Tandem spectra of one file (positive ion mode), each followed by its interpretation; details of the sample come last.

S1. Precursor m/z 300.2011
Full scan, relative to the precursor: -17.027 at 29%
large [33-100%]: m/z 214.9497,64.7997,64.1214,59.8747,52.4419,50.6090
Composition C12H30NO7+; not identified further. A better scan would help confirm this. Much of the strong signal is not assigned to this ion. RT = 333 s Energy setting: 50.

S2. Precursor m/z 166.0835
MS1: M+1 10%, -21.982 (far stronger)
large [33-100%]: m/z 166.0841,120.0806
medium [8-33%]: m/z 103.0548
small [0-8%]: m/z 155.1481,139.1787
Composition C7H13NNaO2+; not identified further. This ion alone may not settle the call. RT = 335 s Energy setting: 50.

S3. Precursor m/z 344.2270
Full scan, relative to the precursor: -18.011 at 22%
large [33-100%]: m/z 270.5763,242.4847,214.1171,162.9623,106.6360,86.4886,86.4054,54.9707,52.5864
Best ion formula, uncertain: C14H34NO8+. A better scan would help confirm this. Much of the strong signal is not assigned to this ion. RT = 331 s Energy setting: 50.

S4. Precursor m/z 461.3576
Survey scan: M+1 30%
large [33-100%]: m/z 86.0965 [C5H12N+]
medium [8-33%]: m/z 175.0748 [C11H11O2+],79.8773,51.2072
Best ion formula, uncertain: C24H49N2O6+. RT = 336 s Energy setting: 50.

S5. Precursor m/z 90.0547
large [33-100%]: m/z 44.0494 [C2H6N+ (loss of CH2O2)]
medium [8-33%]: m/z 72.0810,67.1487,66.2094,50.7507,43.7442,43.1437
Tentatively Alanine, CC(N)C(=O)O (C3H7NO2, [M+H]+). Likely class: Carboxylic acids and derivatives. RT = 331 s Energy setting: 50.
Chance of each structure for C3H7NO2 [M+H]+: Alanine, CC(N)C(=O)O 0.51; Sarcosine, CNCC(=O)O 0.13; not listed 0.36

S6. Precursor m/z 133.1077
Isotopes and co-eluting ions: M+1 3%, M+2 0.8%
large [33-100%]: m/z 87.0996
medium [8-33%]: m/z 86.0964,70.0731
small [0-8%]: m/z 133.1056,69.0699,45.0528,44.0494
Small ions: 86.0964 C5H12N+, 44.0494 C2H6N+. Possible markers: 86.0964 (leucine or isoleucine immonium). RT = 333 s Energy setting: 50.

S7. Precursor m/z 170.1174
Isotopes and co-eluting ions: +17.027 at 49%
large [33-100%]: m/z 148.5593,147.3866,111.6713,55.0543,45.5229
Composition C9H16NO2+; not identified further. A better scan would help confirm this. Much of the strong signal is not assigned to this ion. RT = 334 s Energy setting: 50.

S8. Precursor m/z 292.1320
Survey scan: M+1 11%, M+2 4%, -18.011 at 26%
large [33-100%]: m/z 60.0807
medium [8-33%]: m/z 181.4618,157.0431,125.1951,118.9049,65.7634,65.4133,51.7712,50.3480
Best ion formula, uncertain: C11H22N3O4S+. Much of the strong signal is not assigned to this ion. RT = 332 s Energy setting: 50.

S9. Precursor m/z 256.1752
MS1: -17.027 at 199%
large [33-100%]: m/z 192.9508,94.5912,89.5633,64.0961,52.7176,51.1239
Best ion formula, uncertain: C10H26NO6+. This ion alone may not settle the call. Much of the strong signal is not assigned to this ion. RT = 336 s Energy setting: 50.

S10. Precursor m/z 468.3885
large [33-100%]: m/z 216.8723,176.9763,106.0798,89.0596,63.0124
Best ion formula, uncertain: C24H54NO7+. Much of the strong signal is not assigned to this ion. RT = 336 s Energy setting: 50.

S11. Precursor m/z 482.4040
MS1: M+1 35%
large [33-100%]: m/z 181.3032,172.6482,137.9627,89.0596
Best ion formula, uncertain: C25H56NO7+. A better scan would help confirm this. Much of the strong signal is not assigned to this ion. RT = 331 s Energy setting: 50.

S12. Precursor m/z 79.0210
large [33-100%]: m/z 79.0211 [C2H7OS+ precursor]
medium [8-33%]: m/z 63.9977,61.0106 [C2H5S+ (loss of H2O)]
small [0-8%]: m/z 76.4595,62.3216,58.8720,56.7705,51.9274,42.0337
[M+H]+ of C2H6OS, probably Dimethyl sulfoxide, C[S+](C)[O-]. RT = 335 s Energy setting: 50.
Chance of each structure for C2H6OS [M+H]+: Dimethyl sulfoxide, C[S+](C)[O-] 0.88; not listed 0.12

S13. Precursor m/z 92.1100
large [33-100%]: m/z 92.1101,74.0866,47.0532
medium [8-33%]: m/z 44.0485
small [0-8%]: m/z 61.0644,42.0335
Losses from the precursor: C2H7N to 47.0532. RT = 336 s Energy setting: 50.

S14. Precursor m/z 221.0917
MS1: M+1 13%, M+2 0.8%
large [33-100%]: m/z 175.0865 [C10H11N2O+ (loss of CH2O2)],158.0600 [C10H8NO+ (loss of CH5NO2)],132.0443 [C8H6NO+ (loss of C3H7NO2)],130.0650 [C9H8N+ (loss of C2H5NO3)]
medium [8-33%]: m/z 221.0919 [C11H13N2O3+ precursor],157.0760 [C10H9N2+ (loss of CH2O2 + H2O)]
small [0-8%]: m/z 204.0656 [C11H10NO3+ (loss of NH3)],94.0653
Tentatively Oxindolylalanine, NC(CC1C(=O)Nc2ccccc21)C(=O)O (C11H12N2O3, [M+H]+). Likely class: Indoles and derivatives. RT = 334 s Energy setting: 50.
Chance of each structure for C11H12N2O3 [M+H]+: Oxindolylalanine, NC(CC1C(=O)Nc2ccccc21)C(=O)O 0.64; O=C(O)C1CC2c3ccccc3NOC2N1 0.04; 2-(3-amino-2-oxo-3,4-dihydro-1H-quinolin-4-yl)acetic acid, NC1C(=O)Nc2ccccc2C1CC(=O)O 0.04; O=C(O)C1CC2(O)c3ccccc3NC2N1 0.03; not listed 0.25

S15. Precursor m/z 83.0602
large [33-100%]: m/z 42.0338 [C2H4N+ (loss of C2H3N)]
medium [8-33%]: m/z 83.0602 [C4H7N2+ precursor]
Composition C4H7N2+; not identified further. A better scan would help confirm this. RT = 332 s Energy setting: 50.

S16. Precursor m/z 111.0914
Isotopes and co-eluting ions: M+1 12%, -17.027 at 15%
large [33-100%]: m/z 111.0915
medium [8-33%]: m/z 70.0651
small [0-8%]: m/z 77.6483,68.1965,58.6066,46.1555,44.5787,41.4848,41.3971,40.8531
Composition C6H11N2+; not identified further. A better scan would help confirm this. RT = 337 s Energy setting: 50.

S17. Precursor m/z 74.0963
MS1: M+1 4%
large [33-100%]: m/z 74.0963 [C4H12N+ precursor]
medium [8-33%]: m/z 46.0650 [C2H8N+ (loss of C2H4)]
small [0-8%]: m/z 70.5396,68.2765,55.5679,49.1393,45.4349,44.0487 [C2H6N+ (loss of C2H6)]
Composition C4H12N+; not identified further. Likely class: Organonitrogen compounds. A better scan would help confirm this. RT = 335 s Energy setting: 50.

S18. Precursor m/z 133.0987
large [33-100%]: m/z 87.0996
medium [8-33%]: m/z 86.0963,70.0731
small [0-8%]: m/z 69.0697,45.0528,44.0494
Small ions: 86.0963 C5H12N+, 69.0697 C5H9+, 44.0494 C2H6N+. Possible markers: 86.0963 (leucine or isoleucine immonium). The spectrum may be mixed. RT = 336 s Energy setting: 50.

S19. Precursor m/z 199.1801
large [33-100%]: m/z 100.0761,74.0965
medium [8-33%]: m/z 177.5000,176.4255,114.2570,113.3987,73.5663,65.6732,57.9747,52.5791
C11H23N2O+; most likely C11H22N2O as [M+H]+. No structure assigned. Much of the strong signal is not assigned to this ion. RT = 336 s Energy setting: 50.

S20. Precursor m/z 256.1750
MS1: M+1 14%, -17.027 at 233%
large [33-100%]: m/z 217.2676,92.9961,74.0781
Composition C10H26NO6+; not identified further. This ion alone may not settle the call. RT = 331 s Energy setting: 50.

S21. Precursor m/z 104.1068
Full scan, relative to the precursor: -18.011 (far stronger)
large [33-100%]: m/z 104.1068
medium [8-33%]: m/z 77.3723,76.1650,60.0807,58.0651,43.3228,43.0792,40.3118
Choline, C[N+](C)(C)CCO; C5H14NO, [M]+. No standard was run. RT = 335 s Energy setting: 50.

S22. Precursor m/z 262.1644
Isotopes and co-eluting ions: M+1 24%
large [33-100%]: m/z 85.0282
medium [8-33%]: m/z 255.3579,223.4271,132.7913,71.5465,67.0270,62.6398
Best ion formula, uncertain: C12H24NO5+. A better scan would help confirm this. RT = 337 s Energy setting: 50.

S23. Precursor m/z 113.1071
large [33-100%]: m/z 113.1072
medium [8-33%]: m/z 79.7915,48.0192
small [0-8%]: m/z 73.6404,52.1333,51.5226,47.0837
Best ion formula, uncertain: C6H13N2+. This ion alone may not settle the call. RT = 333 s Energy setting: 50.

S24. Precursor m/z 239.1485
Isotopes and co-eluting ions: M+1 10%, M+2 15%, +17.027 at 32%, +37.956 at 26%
large [33-100%]: m/z 89.0598 [C4H9O2+]
medium [8-33%]: m/z 89.5986,60.8508,59.2402
C10H23O6+; most likely C10H22O6 as [M+H]+. No structure assigned. A better scan would help confirm this. RT = 335 s Energy setting: 50.
Chance of each structure for C10H22O6 [M+H]+: pentaethylene glycol, OCCOCCOCCOCCOCCO 0.43; not listed 0.57

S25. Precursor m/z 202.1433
large [33-100%]: m/z 144.1017 [C7H14NO2+ (loss of C3H6O)]
medium [8-33%]: m/z 202.1435 [C10H20NO3+ precursor]
small [0-8%]: m/z 175.1393,94.7297,59.7415
Composition C10H20NO3+; not identified further. A better scan would help confirm this. The spectrum may be mixed. RT = 331 s Energy setting: 50.

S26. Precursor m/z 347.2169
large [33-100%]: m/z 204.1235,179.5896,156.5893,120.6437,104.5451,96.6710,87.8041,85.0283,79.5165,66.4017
Composition C16H31N2O6+; not identified further. Much of the strong signal is not assigned to this ion. RT = 332 s Energy setting: 50.

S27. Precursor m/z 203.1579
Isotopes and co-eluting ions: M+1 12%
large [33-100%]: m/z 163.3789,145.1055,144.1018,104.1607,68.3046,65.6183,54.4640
Composition C9H20N3O2+; not identified further. What was isolated is the M+1 isotope of that ion. RT = 331 s Energy setting: 50.

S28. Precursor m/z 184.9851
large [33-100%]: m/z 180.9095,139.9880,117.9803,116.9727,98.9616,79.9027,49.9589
Likely inorganic or metal-containing ion. RT = 333 s Energy setting: 50.

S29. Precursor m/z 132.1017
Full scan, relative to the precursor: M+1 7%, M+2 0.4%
large [33-100%]: m/z 86.0963 [C5H12N+ (loss of CH2O2)]
medium [8-33%]: m/z 69.0698 [C5H9+ (loss of CH5NO2)]
small [0-8%]: m/z 132.1018 [C6H14NO2+ precursor],44.0494 [C2H6N+ (loss of C4H8O2)]
[M+H]+ of C6H13NO2; probably Leucine, CC(C)CC(N)C(=O)O or a near isomer. Likely class: Carboxylic acids and derivatives. RT = 335 s Energy setting: 50.
Chance of each structure for C6H13NO2 [M+H]+: Leucine, CC(C)CC(N)C(=O)O 0.82; not listed 0.18

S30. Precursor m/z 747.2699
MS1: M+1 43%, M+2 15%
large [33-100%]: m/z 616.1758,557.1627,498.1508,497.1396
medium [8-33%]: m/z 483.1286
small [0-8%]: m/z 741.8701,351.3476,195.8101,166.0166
Ranked ion formulas (unconfirmed): C34H43N4O15+ (score 0.08, explains 85%). RT = 334 s Energy setting: 50.

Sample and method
Sample origin: Homo sapiens (uninfected)
Acquired on: Thermo Orbitrap Exploris 240
Time: 12 h
Dose: 41 µM
Material: red blood cells
Health: uninfected
This injection: chromatography: HILIC; Atlantis Premier BEH Z-HILIC (100 x 2.1mm, 1.7um)
Data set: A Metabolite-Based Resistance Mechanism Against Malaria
